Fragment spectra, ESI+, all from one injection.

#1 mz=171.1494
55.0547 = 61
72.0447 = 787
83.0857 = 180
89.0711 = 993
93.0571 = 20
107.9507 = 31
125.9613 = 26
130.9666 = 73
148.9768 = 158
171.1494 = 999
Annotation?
Ion C9H19N2O+, likely [M+H]+ of C9H18N2O; structure open. Elutes at 3.1 min.
Peak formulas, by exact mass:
  55.0547 = C4H7+
  72.0447 = C3H6NO+ loss of C6H13N
  83.0857 = C6H11+ loss of C3H8N2O
  89.0711 = C3H9N2O+ loss of C6H10
  171.1494 = precursor
Chance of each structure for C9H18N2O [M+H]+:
  3-Cyclohexyl-1,1-dimethylurea, CN(C)C(=O)NC1CCCCC1 0.28
  something else 0.72

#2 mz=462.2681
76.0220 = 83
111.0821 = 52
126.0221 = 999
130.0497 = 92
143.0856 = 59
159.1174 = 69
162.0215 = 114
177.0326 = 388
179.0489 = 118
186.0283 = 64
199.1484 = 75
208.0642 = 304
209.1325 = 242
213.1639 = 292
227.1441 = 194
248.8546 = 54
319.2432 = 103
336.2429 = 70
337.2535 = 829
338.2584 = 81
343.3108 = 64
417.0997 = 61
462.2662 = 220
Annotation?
Tentative composition C26H40NO4S+. Elutes at 3.3 min.
Peak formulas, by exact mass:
  76.0220 = C2H6NS+
  126.0221 = C2H8NO3S+
  130.0497 = C5H8NO3+
  143.0856 = C11H11+
  159.1174 = C12H15+
  162.0215 = C5H8NO3S+
  179.0489 = C13H7O+
  199.1484 = C15H19+
  208.0642 = C7H14NO4S+
  209.1325 = C16H17+
  213.1639 = C16H21+
  227.1441 = C16H19O+
  319.2432 = C24H31+
  337.2535 = C24H33O+
  462.2662 = precursor

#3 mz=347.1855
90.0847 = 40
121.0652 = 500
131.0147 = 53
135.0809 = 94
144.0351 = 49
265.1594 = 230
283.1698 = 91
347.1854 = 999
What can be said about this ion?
Ion C20H27O5+, likely [M+H]+ of C20H26O5; structure open. Elutes at 3.4 min.
Peak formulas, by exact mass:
  121.0652 = C8H9O+
  135.0809 = C9H11O+
  265.1594 = C19H21O+ loss of CH6O4
  283.1698 = C19H23O2+ loss of CH2O2 + H2O
  347.1854 = precursor
Chance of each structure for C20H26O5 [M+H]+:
  CC12CCC(=O)C=C1CCC1C2C(=O)CC2(C)C1CCC2(O)C(=O)O 0.50
  CC12CCC(=O)C=C1CCC1C2C(O)CC23OC2(C(=O)CO)CCC13 0.07
  something else 0.43

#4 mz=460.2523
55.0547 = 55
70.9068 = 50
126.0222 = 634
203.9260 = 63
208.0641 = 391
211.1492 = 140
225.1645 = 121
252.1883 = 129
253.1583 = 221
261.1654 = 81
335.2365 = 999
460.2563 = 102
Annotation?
Tentative composition C26H38NO4S+. Elutes at 3.1 min.
Peak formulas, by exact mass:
  55.0547 = C4H7+
  126.0222 = C2H8NO3S+
  208.0641 = C7H14NO4S+
  211.1492 = C16H19+
  225.1645 = C17H21+
  252.1883 = C19H24+•
  253.1583 = C18H21O+
  335.2365 = C24H31O+
  460.2563 = precursor
Chance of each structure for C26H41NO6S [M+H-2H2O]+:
  CC(CCC(=O)NCCS(=O)(=O)O)C1CCC2C3C(=O)CC4CC(O)CCC4(C)C3C=CC12C (in silico) 0.12
  something else 0.88

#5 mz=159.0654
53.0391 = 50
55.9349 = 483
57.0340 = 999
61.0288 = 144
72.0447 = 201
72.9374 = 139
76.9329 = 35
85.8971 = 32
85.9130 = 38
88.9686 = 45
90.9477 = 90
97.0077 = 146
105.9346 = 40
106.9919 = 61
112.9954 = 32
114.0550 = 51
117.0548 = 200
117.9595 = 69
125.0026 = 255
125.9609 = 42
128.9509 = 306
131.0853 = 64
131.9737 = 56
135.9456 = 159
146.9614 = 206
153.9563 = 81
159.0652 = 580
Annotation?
Tentative composition C7H11O4+. Elutes at 3.3 min.

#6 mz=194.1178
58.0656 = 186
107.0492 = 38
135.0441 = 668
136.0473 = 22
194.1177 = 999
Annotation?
Tentatively (4-carboxyphenyl)methyl-trimethylazanium, C[N+](C)(C)Cc1ccc(C(=O)O)cc1 (C11H16NO2, [M]+). Elutes at 3.1 min.
Peak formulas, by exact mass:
  58.0656 = C3H8N+
  107.0492 = C7H7O+ loss of C4H9NO
  135.0441 = C8H7O2+ loss of C3H9N
  194.1177 = precursor
Chance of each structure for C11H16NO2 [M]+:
  (4-carboxyphenyl)methyl-trimethylazanium, C[N+](C)(C)Cc1ccc(C(=O)O)cc1 0.58
  (3-carboxyphenyl)methyl-trimethylazanium, C[N+](C)(C)Cc1cccc(C(=O)O)c1 0.06
  something else 0.36

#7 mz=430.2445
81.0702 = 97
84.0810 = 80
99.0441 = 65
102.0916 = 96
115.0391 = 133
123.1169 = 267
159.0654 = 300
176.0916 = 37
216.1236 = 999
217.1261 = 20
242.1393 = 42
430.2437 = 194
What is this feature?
[M+H]+ of C21H35NO8, probably COC(=O)CCC(=O)OCCN1C(C)(C)CC(OC(=O)CCC(=O)OC)CC1(C)C. Likely class: Carboxylic acids and derivatives. Elutes at 3.0 min.
Peak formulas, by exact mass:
  81.0702 = C6H9+
  84.0810 = C5H10N+ tetrahydropyridinium (piperidine type)
  99.0441 = C5H7O2+
  102.0916 = C5H12NO+
  115.0391 = C5H7O3+
  123.1169 = C9H15+
  159.0654 = C7H11O4+
  216.1236 = C10H18NO4+
  242.1393 = C12H20NO4+
  430.2437 = precursor
Chance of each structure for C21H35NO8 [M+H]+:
  COC(=O)CCC(=O)OCCN1C(C)(C)CC(OC(=O)CCC(=O)OC)CC1(C)C 0.78
  something else 0.22

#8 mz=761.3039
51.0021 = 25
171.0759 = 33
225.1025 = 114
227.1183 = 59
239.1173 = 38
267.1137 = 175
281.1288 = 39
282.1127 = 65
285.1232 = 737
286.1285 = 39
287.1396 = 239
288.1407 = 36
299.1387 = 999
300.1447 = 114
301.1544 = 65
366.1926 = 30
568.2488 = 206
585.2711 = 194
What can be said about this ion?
Ion C39H45N4O12+, likely [M+H]+ of C39H44N4O12; structure open. Elutes at 3.4 min.
Peak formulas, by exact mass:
  225.1025 = C14H13N2O+
  227.1183 = C14H15N2O+
  267.1137 = C16H15N2O2+
  282.1127 = C17H16NO3+
  285.1232 = C16H17N2O3+
  287.1396 = C16H19N2O3+
  299.1387 = C17H19N2O3+
  301.1544 = C17H21N2O3+
  585.2711 = C33H37N4O6+
Chance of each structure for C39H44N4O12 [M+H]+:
  mono(glucosyluronic acid)bilirubin, C=CC1=C(C)C(=Cc2[nH]c(Cc3[nH]c(C=C4NC(=O)C(C)=C4C=C)c(C)c3CCC(=O)OC3OC(C(=O)O)C(O)C(O)C3O)c(CCC(=O)O)c2C)NC1=O 0.23
  Bilirubin glucuronide, C=CC1=C(C)C(=Cc2[nH]c(Cc3[nH]c(C=C4NC(=O)C(C)=C4C=C)c(C)c3CCC(=O)O)c(CCC(=O)OC3OC(C(=O)O)C(O)C(O)C3O)c2C)NC1=O 0.23
  C=CC1=C(C)C(=Cc2[nH]c(Cc3[nH]c(C=C4NC(=O)C(C)=C4C=C)c(C)c3CCC(=O)OC3C(O)C(O)OC(C(=O)O)C3O)c(CCC(=O)O)c2C)NC1=O 0.03
  C=CC1=C(C)C(=O)NC1=Cc1[nH]c(Cc2[nH]c(C=C3N=C(OC(=O)C4OC(O)C(O)C(O)C4O)C(C=C)=C3C)c(C)c2CCC(=O)O)c(CCC(=O)O)c1C 0.03
  something else 0.48

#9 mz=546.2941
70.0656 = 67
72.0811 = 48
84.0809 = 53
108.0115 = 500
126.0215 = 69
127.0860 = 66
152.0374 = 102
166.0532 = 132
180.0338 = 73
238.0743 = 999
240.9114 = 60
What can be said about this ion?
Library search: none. Candidate ion formulas, none certain: C23H48NO11S+ (81% of fragment height). By mass alone: 84.0809 C5H10N+, 70.0656 C4H8N+. Elutes at 3.5 min.

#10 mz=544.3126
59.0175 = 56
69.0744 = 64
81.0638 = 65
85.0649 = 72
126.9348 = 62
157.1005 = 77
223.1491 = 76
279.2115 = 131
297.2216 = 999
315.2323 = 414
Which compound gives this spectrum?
Tentative composition C28H42N5O6+. Another ion of the same compound would help confirm this. Elutes at 3.3 min.
Peak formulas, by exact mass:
  85.0649 = C5H9O+
  157.1005 = C12H13+
  223.1491 = C17H19+
  279.2115 = C21H27+
  297.2216 = C21H29O+
  315.2323 = C21H31O2+

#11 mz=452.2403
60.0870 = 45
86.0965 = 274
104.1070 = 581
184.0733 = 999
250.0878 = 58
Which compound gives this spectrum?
A weak lead: LPC 12:2;O, C20H38NO8P, [M+H]+. Elutes at 3.6 min.
Peak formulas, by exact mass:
  86.0965 = C5H12N+
  104.1070 = C5H14NO+
  184.0733 = C5H15NO4P+

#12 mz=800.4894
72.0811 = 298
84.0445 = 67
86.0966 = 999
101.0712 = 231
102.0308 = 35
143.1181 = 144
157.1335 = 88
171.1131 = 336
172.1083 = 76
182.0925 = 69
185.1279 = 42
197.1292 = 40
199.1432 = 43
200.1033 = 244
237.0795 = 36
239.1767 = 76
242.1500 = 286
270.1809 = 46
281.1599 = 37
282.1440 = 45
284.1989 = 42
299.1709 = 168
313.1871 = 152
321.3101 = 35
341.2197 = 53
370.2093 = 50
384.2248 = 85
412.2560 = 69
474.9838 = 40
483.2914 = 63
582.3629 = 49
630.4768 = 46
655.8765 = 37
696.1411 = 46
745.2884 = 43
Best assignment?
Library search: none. No formula scored well. By mass alone: 172.1083 C7H14N3O2+, 171.1131 C8H15N2O2+, 157.1335 C8H17N2O+, 143.1181 C7H15N2O+, 101.0712 C4H9N2O+, 86.0966 C5H12N+, 84.0445 C4H6NO+, 72.0811 C4H10N+. Elutes at 3.1 min.

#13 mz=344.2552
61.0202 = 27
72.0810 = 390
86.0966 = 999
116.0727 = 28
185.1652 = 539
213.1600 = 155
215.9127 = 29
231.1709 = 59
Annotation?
[M+H]+ of C17H33N3O4; a weak lead is Val-Leu-Ile, CCC(C)C(NC(=O)C(CC(C)C)NC(=O)C(N)C(C)C)C(=O)O or something close to it. Likely class: Polypeptides. Elutes at 2.8 min.
Peak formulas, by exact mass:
  72.0810 = C4H10N+
  86.0966 = C5H12N+
  185.1652 = C10H21N2O+
  213.1600 = C11H21N2O2+
  231.1709 = C11H23N2O3+
Chance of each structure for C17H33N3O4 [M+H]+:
  Val-Ile-Ile, CCC(C)C(NC(=O)C(NC(=O)C(N)C(C)C)C(C)CC)C(=O)O 0.06
  Val-Ile-Leu, CCC(C)C(NC(=O)C(N)C(C)C)C(=O)NC(CC(C)C)C(=O)O 0.04
  Val-Leu-Ile, CCC(C)C(NC(=O)C(CC(C)C)NC(=O)C(N)C(C)C)C(=O)O 0.03
  something else 0.87

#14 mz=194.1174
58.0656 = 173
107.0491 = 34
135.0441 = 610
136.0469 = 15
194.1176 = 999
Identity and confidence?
Tentatively (4-carboxyphenyl)methyl-trimethylazanium, C[N+](C)(C)Cc1ccc(C(=O)O)cc1 (C11H16NO2, [M]+). Elutes at 3.6 min.
Peak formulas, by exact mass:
  58.0656 = C3H8N+
  107.0491 = C7H7O+ loss of C4H9NO
  135.0441 = C8H7O2+ loss of C3H9N
  194.1176 = precursor
Chance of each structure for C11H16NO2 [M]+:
  (4-carboxyphenyl)methyl-trimethylazanium, C[N+](C)(C)Cc1ccc(C(=O)O)cc1 0.58
  (3-carboxyphenyl)methyl-trimethylazanium, C[N+](C)(C)Cc1cccc(C(=O)O)c1 0.06
  something else 0.36

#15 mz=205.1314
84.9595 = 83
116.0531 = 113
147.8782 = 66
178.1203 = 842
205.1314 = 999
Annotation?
Tentative composition C10H18N2NaO+. Elutes at 3.2 min.
Peak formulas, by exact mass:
  178.1203 = C9H17NNaO+ loss of HCN
  205.1314 = precursor

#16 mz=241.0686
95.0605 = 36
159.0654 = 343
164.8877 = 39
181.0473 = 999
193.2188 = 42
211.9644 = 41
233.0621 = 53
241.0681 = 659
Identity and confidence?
Tentatively triacetin, CC(=O)OCC(COC(C)=O)OC(C)=O (C9H14O6, [M+Na]+). Elutes at 3.1 min.
Peak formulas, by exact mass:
  159.0654 = C7H11O4+ loss of C2H3NaO2
  181.0473 = C7H10NaO4+ loss of C2H4O2
  241.0681 = precursor
Chance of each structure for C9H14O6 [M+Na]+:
  triacetin, CC(=O)OCC(COC(C)=O)OC(C)=O 0.62
  dimethyl 3-acetyloxypentanedioate, COC(=O)CC(CC(=O)OC)OC(C)=O 0.03
  something else 0.35

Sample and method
Source: Mus musculus
Instrument: Q Exactive
Material: gallbladder
Method: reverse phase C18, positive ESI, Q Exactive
Extract: methanol-water (1:1)
Project: ABX 3D Mouse Plates 1-16
Tags: 3DMouse
